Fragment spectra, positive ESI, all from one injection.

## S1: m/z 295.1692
strong (>30%): 195.112 [C10H15N2O2+ loss of C5H8O2] 133.074 [C8H9N2+ loss of C7H14O4]
medium (5-30%): 177.103 [C10H13N2O+ loss of C5H10O3] 101.059 [C5H9O2+ loss of C10H14N2O2] 136.060 [C4H10NO4+ loss of C11H13N] 196.116 95.059 [C5H7N2+] 83.048 [C5H7O+]
weak (<5%): 162.040 149.112 178.102 107.057 197.122 121.077 176.935
Interpretation: Best ion formula, uncertain: C15H23N2O4+. (p = 0.61). Retention time: 2.4 min.

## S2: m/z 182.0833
strong (>30%): 91.053 [C7H7+ benzyl/tropylium] 119.048 [C8H7O+ loss of CH5NO2] 136.074 [C8H10NO+ tyrosine immonium] 95.048 [C6H7O+ (*c1ccc(O)cc1)] 123.042 [C7H7O2+ loss of C2H5NO]
medium (5-30%): 107.048 [C7H7O+ hydroxybenzyl] 97.968 77.038 [C6H5+ phenyl] 118.063 105.044 147.042 [C9H7O2+ loss of H2O + NH3] 138.055 [C7H8NO2+ loss of C2H4O]
weak (<5%): 92.056 120.052 103.053 [C8H7+ loss of CH5NO3] 113.962 156.065 109.065 137.077 124.046 108.050 131.973 96.046 110.060 84.080 117.057 108.081 65.039
Interpretation: Likely Tyrosine, NC(Cc1ccc(O)cc1)C(=O)O (C9H11NO3, [M+H]+). Class: Carboxylic acids and derivatives. (p = 0.88). Retention time: 0.3 min.
Chance of each structure for C9H11NO3 [M+H]+: Tyrosine, NC(Cc1ccc(O)cc1)C(=O)O, p=0.88; none of these, p=0.12

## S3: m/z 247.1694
strong (>30%): 124.086 [C6H10N3+ loss of C6H9N3]
medium (5-30%): 148.087 [C8H10N3+ loss of C4H9N3] 107.059 [C6H7N2+ loss of C6H12N4] 165.113 [C8H13N4+ loss of C4H6N2]
weak (<5%): 135.970 189.112 125.088 83.060 145.964
Interpretation: Best ion formula, uncertain: C12H19N6+. (p = 0.74). Retention time: 11.1 min.

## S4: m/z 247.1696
strong (>30%): 124.086 [C6H10N3+ loss of C6H9N3]
medium (5-30%): 165.113 [C8H13N4+ loss of C4H6N2] 107.060 [C6H7N2+ loss of C6H12N4] 148.086 [C8H10N3+ loss of C4H9N3] 125.091 116.969 193.117 [C8H13N6+ loss of C4H6] 176.121 194.133
weak (<5%): 100.974 180.113
Interpretation: Best ion formula, uncertain: C12H19N6+. (p = 0.74). Retention time: 8.1 min.

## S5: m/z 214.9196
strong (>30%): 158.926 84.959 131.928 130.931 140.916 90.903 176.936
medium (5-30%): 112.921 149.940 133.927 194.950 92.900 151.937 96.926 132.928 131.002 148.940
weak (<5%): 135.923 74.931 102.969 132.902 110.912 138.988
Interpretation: Likely inorganic or metal-containing ion. (p = 0.80). Retention time: 12.3 min.

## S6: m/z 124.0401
strong (>30%): 124.038 [C6H6NO2+ (precursor)] 78.033 [C5H4N+ loss of CH2O2] 80.049 [C5H6N+ loss of CO2]
medium (5-30%): 96.043 [C5H6NO+ loss of CO] 106.028 [C6H4NO+ loss of H2O] 81.052 79.039
weak (<5%): 108.066 77.038
Interpretation: Likely nicotinic acid, O=C(O)c1cccnc1 (C6H5NO2, [M+H]+). Class: Pyridines and derivatives. (p = 0.89). Retention time: 0.3 min.
Chance of each structure for C6H5NO2 [M+H]+: nicotinic acid, O=C(O)c1cccnc1, p=0.89; none of these, p=0.11

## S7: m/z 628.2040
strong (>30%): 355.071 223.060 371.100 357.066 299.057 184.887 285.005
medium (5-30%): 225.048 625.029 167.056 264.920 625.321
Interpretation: Likely siloxane background ion. (p = 0.95). Retention time: 9.0 min.

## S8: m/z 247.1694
strong (>30%): 124.086 [C6H10N3+ loss of C6H9N3]
medium (5-30%): 148.085 [C8H10N3+ loss of C4H9N3] 165.113 [C8H13N4+ loss of C4H6N2] 107.060 [C6H7N2+ loss of C6H12N4]
weak (<5%): 189.114 [C10H13N4+ loss of C2H6N2] 125.090 83.059
Interpretation: Best ion formula, uncertain: C12H19N6+. (p = 0.74). Retention time: 9.1 min.

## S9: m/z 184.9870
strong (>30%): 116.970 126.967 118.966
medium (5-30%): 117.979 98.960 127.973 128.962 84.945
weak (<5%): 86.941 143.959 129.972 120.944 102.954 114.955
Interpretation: Likely inorganic or metal-containing ion. (p = 0.80). Retention time: 11.3 min.

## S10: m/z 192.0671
strong (>30%): 146.058 [C9H8NO+ loss of CH2O2] 128.048 [C9H6N+ loss of CH2O2 + H2O]
medium (5-30%): 132.043 [C8H6NO+ loss of C2H4O2] 118.063 [C8H8N+ loss of C2H2O3] 135.043 [C8H7O2+ loss of C2H3NO] 129.050 104.053 107.050 [C7H7O+ loss of C3H3NO2] 84.081 147.061 134.940 88.011 105.042
Interpretation: [M+H]+ of C10H9NO3; best candidate, uncertain: (2-oxo-2,3-dihydro-1H-indol-3-yl)acetic acid, O=C(O)CC1C(O)=Nc2ccccc21. A better scan would help confirm this. (p = 0.69). Retention time: 2.6 min.
Chance of each structure for C10H9NO3 [M+H]+: (2-oxo-2,3-dihydro-1H-indol-3-yl)acetic acid, O=C(O)CC1C(O)=Nc2ccccc21, p=0.69; none of these, p=0.31

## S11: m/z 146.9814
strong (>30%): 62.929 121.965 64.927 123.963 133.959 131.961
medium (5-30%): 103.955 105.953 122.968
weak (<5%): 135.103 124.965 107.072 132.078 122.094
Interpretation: Likely inorganic or metal-containing ion. (p = 0.80). Retention time: 12.1 min.

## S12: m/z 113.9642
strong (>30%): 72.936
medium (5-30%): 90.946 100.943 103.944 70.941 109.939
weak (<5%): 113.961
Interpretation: Likely inorganic or metal-containing ion. (p = 0.80). Retention time: 12.3 min.

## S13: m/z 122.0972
strong (>30%): 122.095 [C8H12N+ (precursor)]
medium (5-30%): 106.064 [C7H8N+ loss of CH4] 107.071 79.053 [C6H7+ loss of C2H5N] 120.080 77.038 [C6H5+ loss of C2H7N]
weak (<5%): 105.044 95.049 81.069 [C6H9+ loss of C2H3N] 94.065 [C6H8N+ loss of C2H4] 108.074 80.057 92.048 [C6H6N+ loss of C2H6] 65.039 66.046 78.039 83.058 93.068
Interpretation: Likely formula C8H11N ([M+H]+, ion C8H12N+). (p = 0.89). Retention time: 12.2 min.
Chance of each structure for C8H11N [M+H]+: 2,4,6-Trimethylpyridine, Cc1cc(C)nc(C)c1, p=0.21; 3,5-Xylidine, Cc1cc(C)cc(N)c1, p=0.04; 2,3-Xylidine, Cc1cccc(N)c1C, p=0.03; 2,4-Dimethylaniline, Cc1ccc(N)c(C)c1, p=0.03; none of these, p=0.69

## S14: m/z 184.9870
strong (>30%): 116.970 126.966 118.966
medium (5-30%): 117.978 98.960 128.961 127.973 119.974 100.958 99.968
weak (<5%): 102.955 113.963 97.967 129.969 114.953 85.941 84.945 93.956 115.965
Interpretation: Likely inorganic or metal-containing ion. (p = 0.80). Retention time: 12.2 min.

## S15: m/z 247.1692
strong (>30%): 124.086 [C6H10N3+ loss of C6H9N3]
medium (5-30%): 148.086 [C8H10N3+ loss of C4H9N3] 107.059 [C6H7N2+ loss of C6H12N4] 165.112 [C8H13N4+ loss of C4H6N2] 83.059 [C4H7N2+ loss of C8H12N4] 125.090
weak (<5%): 149.088
Interpretation: Best ion formula, uncertain: C12H19N6+. (p = 0.74). Retention time: 9.7 min.

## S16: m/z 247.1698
strong (>30%): 124.086 [C6H10N3+ loss of C6H9N3]
medium (5-30%): 148.086 [C8H10N3+ loss of C4H9N3] 165.113 [C8H13N4+ loss of C4H6N2] 107.059 [C6H7N2+ loss of C6H12N4] 83.060 [C4H7N2+ loss of C8H12N4]
weak (<5%): 125.088 189.110 149.089 116.972 134.977
Interpretation: Best ion formula, uncertain: C12H19N6+. (p = 0.74). Retention time: 8.6 min.

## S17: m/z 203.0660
strong (>30%): 203.063 [C11H11N2S+ (precursor)]
medium (5-30%): 188.041 163.033 [C8H7N2S+ loss of C3H4] 164.040 159.089 [C10H11N2+ loss of CS] 133.975
weak (<5%): 201.241 176.142
Interpretation: Likely formula C11H10N2S ([M+H]+, ion C11H11N2S+). Class: Benzimidazoles. (p = 0.80). Retention time: 12.0 min.
Chance of each structure: 1,6-dimethyl-[1,3]thiazolo[3,2-a]benzimidazole, Cc1ccc2c(c1)nc1scc(C)n12 as [M+H]+, p=0.27; 1,4-dimethyl-[1,3]thiazolo[3,2-a]benzimidazol-4-ium, Cc1csc2n1c1ccccc1[n+]2C as [M]+, p=0.15; Cc1ccc2nc3scc(C)n3c2c1 as [M+H]+ (in silico), p=0.10; none of these, p=0.48

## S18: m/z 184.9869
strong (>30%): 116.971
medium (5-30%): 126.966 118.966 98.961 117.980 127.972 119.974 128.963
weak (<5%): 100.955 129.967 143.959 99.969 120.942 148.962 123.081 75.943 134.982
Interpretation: Likely inorganic or metal-containing ion. (p = 0.80). Retention time: 10.7 min.

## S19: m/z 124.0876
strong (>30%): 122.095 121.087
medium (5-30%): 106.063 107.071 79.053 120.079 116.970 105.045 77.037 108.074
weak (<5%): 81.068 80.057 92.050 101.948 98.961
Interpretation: Best ion formula, uncertain: C6H10N3+. A better scan would help confirm this. Much of the strong signal is not assigned to this ion. Retention time: 12.2 min.

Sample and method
Source: Mus musculus
MS platform: maXis
Time: day 5 of C21
Material: feces
Genotype: TH-Cre
Treatment: control virus (no DREADD) with C21
Repository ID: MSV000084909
